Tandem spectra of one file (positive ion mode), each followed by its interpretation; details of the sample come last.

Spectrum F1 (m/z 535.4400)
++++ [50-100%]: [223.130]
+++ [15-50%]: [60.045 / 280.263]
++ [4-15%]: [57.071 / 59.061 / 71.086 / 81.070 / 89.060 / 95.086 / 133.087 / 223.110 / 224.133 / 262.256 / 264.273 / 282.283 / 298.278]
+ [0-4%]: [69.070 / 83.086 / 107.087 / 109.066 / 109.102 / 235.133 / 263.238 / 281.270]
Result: Fragments with one fitting formula: 95.086 C7H11+, 89.060 C4H9O2+, 81.070 C6H9+, 60.045 C2H6NO+, 59.061 C2H7N2+. Formula: undetermined. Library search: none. Eluted at 6.3 min.

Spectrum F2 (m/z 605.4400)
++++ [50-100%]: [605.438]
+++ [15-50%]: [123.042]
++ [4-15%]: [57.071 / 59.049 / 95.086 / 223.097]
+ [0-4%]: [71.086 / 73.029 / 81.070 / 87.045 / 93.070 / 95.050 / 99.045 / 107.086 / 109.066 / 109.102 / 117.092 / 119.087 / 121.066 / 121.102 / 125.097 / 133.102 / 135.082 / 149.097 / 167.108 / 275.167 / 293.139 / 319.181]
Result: Tentative composition C36H61O7+. This scan alone may not settle the call. Eluted at 6.3 min.
Peak assignments: 57.071: C4H9+; 59.049: C3H7O+; 71.086: C5H11+; 73.029: C3H5O2+; 81.070: C6H9+; 87.045: C4H7O2+; 93.070: C7H9+; 95.050: C6H7O+; 95.086: C7H11+; 99.045: C5H7O2+; 107.086: C8H11+; 109.066: C7H9O+; 109.102: C8H13+; 117.092: C6H13O2+; 119.087: C9H11+; 121.066: C8H9O+; 133.102: C10H13+; 135.082: C9H11O+; 223.097: C12H15O4+; 293.139: C16H21O5+; 605.438: C36H61O7+ precursor

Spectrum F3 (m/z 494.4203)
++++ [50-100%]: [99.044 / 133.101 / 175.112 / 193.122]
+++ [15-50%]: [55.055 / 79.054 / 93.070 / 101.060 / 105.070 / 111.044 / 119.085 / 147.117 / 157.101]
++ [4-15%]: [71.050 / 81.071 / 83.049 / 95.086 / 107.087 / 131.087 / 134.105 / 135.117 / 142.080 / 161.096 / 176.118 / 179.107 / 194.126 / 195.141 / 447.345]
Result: C30H56NO4+; most likely C30H52O4 as [M+NH4]+. No structure assigned. Eluted at 6.3 min.
Peak assignments: 55.055: C4H7+; 71.050: C4H7O+; 79.054: C6H7+; 81.071: C6H9+; 83.049: C5H7O+; 93.070: C7H9+; 95.086: C7H11+; 99.044: C5H7O2+; 101.060: C5H9O2+; 105.070: C8H9+; 107.087: C8H11+; 111.044: C6H7O2+; 119.085: C9H11+; 133.101: C10H13+; 135.117: C10H15+; 147.117: C11H15+; 157.101: C12H13+; 161.096: C11H13O+; 175.112: C12H15O+; 179.107: C11H15O2+; 193.122: C12H17O2+

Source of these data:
Species: Homo sapiens
Mass spectrometer: Q Exactive
Preparation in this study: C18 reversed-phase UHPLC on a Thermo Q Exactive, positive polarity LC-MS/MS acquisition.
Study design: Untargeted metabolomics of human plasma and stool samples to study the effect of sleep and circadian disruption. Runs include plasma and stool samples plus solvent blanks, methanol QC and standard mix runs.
Material: feces
Method: C18 RP-UHPLC, positive mode, Q Exactive
Data set: ONR HumanStudy
